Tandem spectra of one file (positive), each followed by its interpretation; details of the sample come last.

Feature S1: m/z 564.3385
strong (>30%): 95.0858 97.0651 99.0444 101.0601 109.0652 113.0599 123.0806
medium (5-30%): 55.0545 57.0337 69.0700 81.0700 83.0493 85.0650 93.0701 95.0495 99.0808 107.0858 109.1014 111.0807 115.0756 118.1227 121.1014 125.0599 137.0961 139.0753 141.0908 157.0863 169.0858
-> C27H50NO11+; most likely C27H46O11 as [M+NH4]+. No structure assigned. It comes off at 13.8 min.
Annotated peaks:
  55.0545 = C4H7+
  57.0337 = C3H5O+
  69.0700 = C5H9+
  81.0700 = C6H9+
  83.0493 = C5H7O+
  85.0650 = C5H9O+
  93.0701 = C7H9+
  95.0495 = C6H7O+
  95.0858 = C7H11+
  97.0651 = C6H9O+
  99.0444 = C5H7O2+
  99.0808 = C6H11O+
  101.0601 = C5H9O2+
  107.0858 = C8H11+
  109.0652 = C7H9O+
  109.1014 = C8H13+
  111.0807 = C7H11O+
  113.0599 = C6H9O2+
  115.0756 = C6H11O2+
  125.0599 = C7H9O2+
  139.0753 = C8H11O2+
  141.0908 = C8H13O2+
  157.0863 = C8H13O3+
  169.0858 = C9H13O3+

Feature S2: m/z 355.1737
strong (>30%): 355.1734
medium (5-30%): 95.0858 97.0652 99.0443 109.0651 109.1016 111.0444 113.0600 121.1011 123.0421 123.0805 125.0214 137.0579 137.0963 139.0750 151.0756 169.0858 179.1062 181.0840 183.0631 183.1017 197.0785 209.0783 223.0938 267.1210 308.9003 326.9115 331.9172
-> C16H28NaO7+; most likely C16H28O7 as [M+Na]+. No structure assigned. This ion alone may not settle the call. It comes off at 14.0 min.
Annotated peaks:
  95.0858 = C7H11+
  97.0652 = C6H9O+
  99.0443 = C5H7O2+
  109.0651 = C7H9O+
  109.1016 = C8H13+
  111.0444 = C6H7O2+
  113.0600 = C6H9O2+
  123.0421 = C5H8NaO2+
  125.0214 = C4H6NaO3+
  137.0579 = C6H10NaO2+
  139.0750 = C8H11O2+
  151.0756 = C9H11O2+
  169.0858 = C9H13O3+
  179.1062 = C11H15O2+
  181.0840 = C8H14NaO3+
  183.0631 = C7H12NaO4+
  183.1017 = C10H15O3+
  197.0785 = C8H14NaO4+
  209.0783 = C9H14NaO4+
  223.0938 = C10H16NaO4+
  267.1210 = C12H20NaO5+
  355.1734 = C16H28NaO7+ (precursor)

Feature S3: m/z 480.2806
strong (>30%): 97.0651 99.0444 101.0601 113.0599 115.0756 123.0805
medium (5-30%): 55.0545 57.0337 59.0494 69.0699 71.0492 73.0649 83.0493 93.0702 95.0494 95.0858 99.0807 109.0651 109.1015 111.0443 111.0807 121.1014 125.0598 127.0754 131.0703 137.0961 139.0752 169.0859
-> Tentative composition C22H42NO10+. It comes off at 13.7 min.
Annotated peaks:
  55.0545 = C4H7+
  57.0337 = C3H5O+
  59.0494 = C3H7O+
  69.0699 = C5H9+
  71.0492 = C4H7O+
  73.0649 = C4H9O+
  83.0493 = C5H7O+
  93.0702 = C7H9+
  95.0494 = C6H7O+
  95.0858 = C7H11+
  97.0651 = C6H9O+
  99.0444 = C5H7O2+
  99.0807 = C6H11O+
  101.0601 = C5H9O2+
  109.0651 = C7H9O+
  109.1015 = C8H13+
  111.0443 = C6H7O2+
  111.0807 = C7H11O+
  113.0599 = C6H9O2+
  115.0756 = C6H11O2+
  125.0598 = C7H9O2+
  127.0754 = C7H11O2+
  131.0703 = C6H11O3+
  139.0752 = C8H11O2+
  169.0859 = C9H13O3+

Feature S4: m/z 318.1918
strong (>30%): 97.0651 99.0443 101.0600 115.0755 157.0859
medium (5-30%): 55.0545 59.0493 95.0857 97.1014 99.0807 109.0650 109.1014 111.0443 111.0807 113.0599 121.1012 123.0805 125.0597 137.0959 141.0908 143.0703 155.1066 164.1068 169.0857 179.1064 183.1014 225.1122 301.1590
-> C15H28NO6+; most likely C15H24O6 as [M+NH4]+. No structure assigned. It comes off at 13.4 min.
Annotated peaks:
  55.0545 = C4H7+
  59.0493 = C3H7O+
  95.0857 = C7H11+
  97.0651 = C6H9O+
  97.1014 = C7H13+
  99.0443 = C5H7O2+
  99.0807 = C6H11O+
  101.0600 = C5H9O2+
  109.0650 = C7H9O+
  109.1014 = C8H13+
  111.0443 = C6H7O2+
  111.0807 = C7H11O+
  113.0599 = C6H9O2+
  115.0755 = C6H11O2+
  125.0597 = C7H9O2+
  141.0908 = C8H13O2+
  143.0703 = C7H11O3+
  155.1066 = C9H15O2+
  157.0859 = C8H13O3+
  164.1068 = C10H14NO+
  169.0857 = C9H13O3+
  183.1014 = C10H15O3+
  225.1122 = C12H17O4+

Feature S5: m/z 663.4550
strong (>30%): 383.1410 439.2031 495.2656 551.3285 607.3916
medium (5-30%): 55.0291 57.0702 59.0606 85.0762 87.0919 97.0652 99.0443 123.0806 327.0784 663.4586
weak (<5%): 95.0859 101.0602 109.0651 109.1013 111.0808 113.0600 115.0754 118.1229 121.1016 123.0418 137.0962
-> Likely Tris(2,4-di-tert-butylphenyl)phosphate, CC(C)(C)c1ccc(OP(=O)(Oc2ccc(C(C)(C)C)cc2C(C)(C)C)Oc2ccc(C(C)(C)C)cc2C(C)(C)C)c(C(C)(C)C)c1 or a close isomer (C42H63O4P, [M+H]+). Likely class: Organic phosphoric acids and derivatives. It comes off at 13.8 min.
Candidates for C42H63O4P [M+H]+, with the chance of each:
  0.32 Tris(2,4-di-tert-butylphenyl)phosphate, CC(C)(C)c1ccc(OP(=O)(Oc2ccc(C(C)(C)C)cc2C(C)(C)C)Oc2ccc(C(C)(C)C)cc2C(C)(C)C)c(C(C)(C)C)c1
  0.68 none of these
Annotated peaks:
  57.0702 = C4H9+
  97.0652 = C6H9O+
  327.0784 = C18H16O4P+
  383.1410 = C22H24O4P+
  439.2031 = C26H32O4P+
  495.2656 = C30H40O4P+
  551.3285 = C34H48O4P+
  607.3916 = C38H56O4P+
  663.4586 = C42H64O4P+ (precursor)

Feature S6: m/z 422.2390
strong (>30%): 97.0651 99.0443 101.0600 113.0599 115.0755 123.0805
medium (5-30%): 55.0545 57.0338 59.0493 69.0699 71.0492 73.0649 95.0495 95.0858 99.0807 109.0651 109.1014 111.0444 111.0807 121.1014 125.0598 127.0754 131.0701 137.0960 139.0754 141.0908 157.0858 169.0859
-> C19H36NO9+; most likely C19H32O9 as [M+NH4]+. No structure assigned. It comes off at 13.7 min.
Annotated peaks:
  55.0545 = C4H7+
  57.0338 = C3H5O+
  59.0493 = C3H7O+
  69.0699 = C5H9+
  71.0492 = C4H7O+
  73.0649 = C4H9O+
  95.0495 = C6H7O+
  95.0858 = C7H11+
  97.0651 = C6H9O+
  99.0443 = C5H7O2+
  99.0807 = C6H11O+
  101.0600 = C5H9O2+
  109.0651 = C7H9O+
  109.1014 = C8H13+
  111.0444 = C6H7O2+
  111.0807 = C7H11O+
  113.0599 = C6H9O2+
  115.0755 = C6H11O2+
  125.0598 = C7H9O2+
  127.0754 = C7H11O2+
  131.0701 = C6H11O3+
  139.0754 = C8H11O2+
  141.0908 = C8H13O2+
  157.0858 = C8H13O3+
  169.0859 = C9H13O3+

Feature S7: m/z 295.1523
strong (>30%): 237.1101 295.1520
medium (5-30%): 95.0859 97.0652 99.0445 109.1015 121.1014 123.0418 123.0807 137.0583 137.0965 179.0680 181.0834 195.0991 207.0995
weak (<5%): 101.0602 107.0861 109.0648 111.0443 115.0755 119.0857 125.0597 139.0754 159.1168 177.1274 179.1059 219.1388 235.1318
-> C14H24NaO5+; most likely C14H24O5 as [M+Na]+. No structure assigned. It comes off at 14.0 min.
Annotated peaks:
  95.0859 = C7H11+
  97.0652 = C6H9O+
  99.0445 = C5H7O2+
  101.0602 = C5H9O2+
  107.0861 = C8H11+
  109.0648 = C7H9O+
  109.1015 = C8H13+
  111.0443 = C6H7O2+
  115.0755 = C6H11O2+
  119.0857 = C9H11+
  123.0418 = C5H8NaO2+
  125.0597 = C7H9O2+
  137.0583 = C6H10NaO2+
  139.0754 = C8H11O2+
  159.1168 = C12H15+
  177.1274 = C12H17O+
  179.0680 = C8H12NaO3+
  179.1059 = C11H15O2+
  181.0834 = C8H14NaO3+
  195.0991 = C9H16NaO3+
  207.0995 = C10H16NaO3+
  219.1388 = C14H19O2+
  237.1101 = C11H18NaO4+
  295.1520 = C14H24NaO5+ (precursor)

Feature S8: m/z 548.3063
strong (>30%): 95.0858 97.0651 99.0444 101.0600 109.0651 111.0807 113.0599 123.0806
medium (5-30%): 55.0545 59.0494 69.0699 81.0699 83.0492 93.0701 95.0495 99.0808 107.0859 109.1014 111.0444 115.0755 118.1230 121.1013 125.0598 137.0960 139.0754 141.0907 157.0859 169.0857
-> Small ions: 157.0859 C8H13O3+, 141.0907 C8H13O2+, 139.0754 C8H11O2+, 125.0598 C7H9O2+, 118.1230 C6H16NO+, 115.0755 C6H11O2+, 113.0599 C6H9O2+, 111.0807 C7H11O+, 111.0444 C6H7O2+, 109.1014 C8H13+, 109.0651 C7H9O+, 107.0859 C8H11+, 101.0600 C5H9O2+, 99.0808 C6H11O+, 99.0444 C5H7O2+, 97.0651 C6H9O+, 95.0858 C7H11+, 95.0495 C6H7O+, 93.0701 C7H9+, 83.0492 C5H7O+, 81.0699 C6H9+, 69.0699 C5H9+, 59.0494 C3H7O+, 55.0545 C4H7+. Tentative formulas, best first: C26H46NO11+ 0.32. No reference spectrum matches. It comes off at 13.7 min.

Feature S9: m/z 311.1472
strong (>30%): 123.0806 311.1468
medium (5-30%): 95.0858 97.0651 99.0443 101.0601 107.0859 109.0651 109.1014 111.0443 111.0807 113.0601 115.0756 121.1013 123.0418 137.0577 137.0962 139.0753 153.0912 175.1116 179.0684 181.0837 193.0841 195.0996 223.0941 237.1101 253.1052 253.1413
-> C14H24NaO6+; most likely C14H24O6 as [M+Na]+. No structure assigned. It comes off at 14.0 min.
Annotated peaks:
  95.0858 = C7H11+
  97.0651 = C6H9O+
  99.0443 = C5H7O2+
  101.0601 = C5H9O2+
  107.0859 = C8H11+
  109.0651 = C7H9O+
  109.1014 = C8H13+
  111.0443 = C6H7O2+
  111.0807 = C7H11O+
  113.0601 = C6H9O2+
  115.0756 = C6H11O2+
  123.0418 = C5H8NaO2+
  137.0577 = C6H10NaO2+
  139.0753 = C8H11O2+
  153.0912 = C9H13O2+
  175.1116 = C12H15O+
  179.0684 = C8H12NaO3+
  181.0837 = C8H14NaO3+
  193.0841 = C9H14NaO3+
  195.0996 = C9H16NaO3+
  223.0941 = C10H16NaO4+
  237.1101 = C11H18NaO4+
  253.1052 = C11H18NaO5+
  253.1413 = C12H22NaO4+
  311.1468 = C14H24NaO6+ (precursor)

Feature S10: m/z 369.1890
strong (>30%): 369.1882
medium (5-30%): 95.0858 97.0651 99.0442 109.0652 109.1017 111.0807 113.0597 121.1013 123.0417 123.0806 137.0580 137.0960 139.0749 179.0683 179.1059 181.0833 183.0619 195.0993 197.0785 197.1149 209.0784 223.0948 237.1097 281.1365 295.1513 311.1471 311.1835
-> C17H30NaO7+; most likely C17H30O7 as [M+Na]+. No structure assigned. It comes off at 14.0 min.
Annotated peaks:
  95.0858 = C7H11+
  97.0651 = C6H9O+
  99.0442 = C5H7O2+
  109.0652 = C7H9O+
  109.1017 = C8H13+
  111.0807 = C7H11O+
  113.0597 = C6H9O2+
  123.0417 = C5H8NaO2+
  137.0580 = C6H10NaO2+
  139.0749 = C8H11O2+
  179.0683 = C8H12NaO3+
  179.1059 = C11H15O2+
  181.0833 = C8H14NaO3+
  183.0619 = C7H12NaO4+
  195.0993 = C9H16NaO3+
  197.0785 = C8H14NaO4+
  197.1149 = C9H18NaO3+
  209.0784 = C9H14NaO4+
  223.0948 = C10H16NaO4+
  237.1097 = C11H18NaO4+
  281.1365 = C13H22NaO5+
  295.1513 = C14H24NaO5+
  311.1471 = C14H24NaO6+
  311.1835 = C15H28NaO5+
  369.1882 = C17H30NaO7+ (precursor)

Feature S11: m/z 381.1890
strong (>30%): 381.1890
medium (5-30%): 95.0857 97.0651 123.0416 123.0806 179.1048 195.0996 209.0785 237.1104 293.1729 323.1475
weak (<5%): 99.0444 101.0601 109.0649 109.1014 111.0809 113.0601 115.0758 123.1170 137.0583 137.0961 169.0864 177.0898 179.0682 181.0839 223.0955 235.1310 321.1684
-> C18H30NaO7+; most likely C18H30O7 as [M+Na]+. No structure assigned. It comes off at 14.0 min.
Annotated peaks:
  95.0857 = C7H11+
  97.0651 = C6H9O+
  99.0444 = C5H7O2+
  101.0601 = C5H9O2+
  109.0649 = C7H9O+
  109.1014 = C8H13+
  111.0809 = C7H11O+
  113.0601 = C6H9O2+
  115.0758 = C6H11O2+
  123.0416 = C5H8NaO2+
  123.1170 = C9H15+
  137.0583 = C6H10NaO2+
  169.0864 = C9H13O3+
  179.0682 = C8H12NaO3+
  179.1048 = C9H16NaO2+
  181.0839 = C8H14NaO3+
  195.0996 = C9H16NaO3+
  209.0785 = C9H14NaO4+
  235.1310 = C12H20NaO3+
  237.1104 = C11H18NaO4+
  293.1729 = C15H26NaO4+
  323.1475 = C15H24NaO6+
  381.1890 = C18H30NaO7+ (precursor)

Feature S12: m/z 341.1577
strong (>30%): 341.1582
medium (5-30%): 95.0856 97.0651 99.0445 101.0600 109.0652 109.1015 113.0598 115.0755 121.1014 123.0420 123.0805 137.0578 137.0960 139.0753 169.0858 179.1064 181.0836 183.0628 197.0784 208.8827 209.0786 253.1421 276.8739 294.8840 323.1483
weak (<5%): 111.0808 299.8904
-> Tentative composition C15H26NaO7+. It comes off at 14.0 min.
Annotated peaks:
  95.0856 = C7H11+
  97.0651 = C6H9O+
  99.0445 = C5H7O2+
  101.0600 = C5H9O2+
  109.0652 = C7H9O+
  109.1015 = C8H13+
  111.0808 = C7H11O+
  113.0598 = C6H9O2+
  115.0755 = C6H11O2+
  123.0420 = C5H8NaO2+
  137.0578 = C6H10NaO2+
  139.0753 = C8H11O2+
  169.0858 = C9H13O3+
  179.1064 = C11H15O2+
  181.0836 = C8H14NaO3+
  183.0628 = C7H12NaO4+
  197.0784 = C8H14NaO4+
  209.0786 = C9H14NaO4+
  253.1421 = C12H22NaO4+
  341.1582 = C15H26NaO7+ (precursor)

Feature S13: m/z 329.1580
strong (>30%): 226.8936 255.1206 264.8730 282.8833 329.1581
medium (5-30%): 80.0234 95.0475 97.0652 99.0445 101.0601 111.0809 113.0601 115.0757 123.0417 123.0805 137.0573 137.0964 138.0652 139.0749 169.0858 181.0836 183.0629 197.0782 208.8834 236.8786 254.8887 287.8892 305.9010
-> Tentative composition C14H26NaO7+. It comes off at 14.0 min.
Annotated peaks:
  95.0475 = C4H8NaO+
  97.0652 = C6H9O+
  99.0445 = C5H7O2+
  101.0601 = C5H9O2+
  111.0809 = C7H11O+
  113.0601 = C6H9O2+
  115.0757 = C6H11O2+
  123.0417 = C5H8NaO2+
  137.0573 = C6H10NaO2+
  139.0749 = C8H11O2+
  169.0858 = C9H13O3+
  181.0836 = C8H14NaO3+
  183.0629 = C7H12NaO4+
  197.0782 = C8H14NaO4+
  255.1206 = C11H20NaO5+
  329.1581 = C14H26NaO7+ (precursor)

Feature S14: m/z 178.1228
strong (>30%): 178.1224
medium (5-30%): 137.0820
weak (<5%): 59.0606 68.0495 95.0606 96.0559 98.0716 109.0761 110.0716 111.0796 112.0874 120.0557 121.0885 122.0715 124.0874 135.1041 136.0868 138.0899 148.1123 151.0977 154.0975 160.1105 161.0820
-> Tentative composition C11H16NO+. This spectrum alone may not be enough to confirm it. It comes off at 13.8 min.

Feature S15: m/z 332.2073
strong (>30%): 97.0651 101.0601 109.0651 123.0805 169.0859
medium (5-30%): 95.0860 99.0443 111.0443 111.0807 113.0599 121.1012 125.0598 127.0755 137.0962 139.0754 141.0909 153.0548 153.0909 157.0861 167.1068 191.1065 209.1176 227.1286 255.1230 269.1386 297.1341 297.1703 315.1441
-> Tentative composition C16H30NO6+. It comes off at 14.0 min.
Annotated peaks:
  95.0860 = C7H11+
  97.0651 = C6H9O+
  99.0443 = C5H7O2+
  101.0601 = C5H9O2+
  109.0651 = C7H9O+
  111.0443 = C6H7O2+
  111.0807 = C7H11O+
  113.0599 = C6H9O2+
  125.0598 = C7H9O2+
  127.0755 = C7H11O2+
  139.0754 = C8H11O2+
  141.0909 = C8H13O2+
  153.0548 = C8H9O3+
  153.0909 = C9H13O2+
  157.0861 = C8H13O3+
  167.1068 = C10H15O2+
  169.0859 = C9H13O3+
  227.1286 = C12H19O4+
  255.1230 = C13H19O5+
  269.1386 = C14H21O5+
  297.1703 = C16H25O5+

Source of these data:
Listed for the study as a whole: environmental samples, Synechococcus
MS platform: Q Exactive
Material: marine DOM extract with 15 ug/mL algae extract added
Method: positive mode, Q Exactive, MS2 DDA
Dataset: DOM LCMS Interlab Ring Trial - Lab 2
Repository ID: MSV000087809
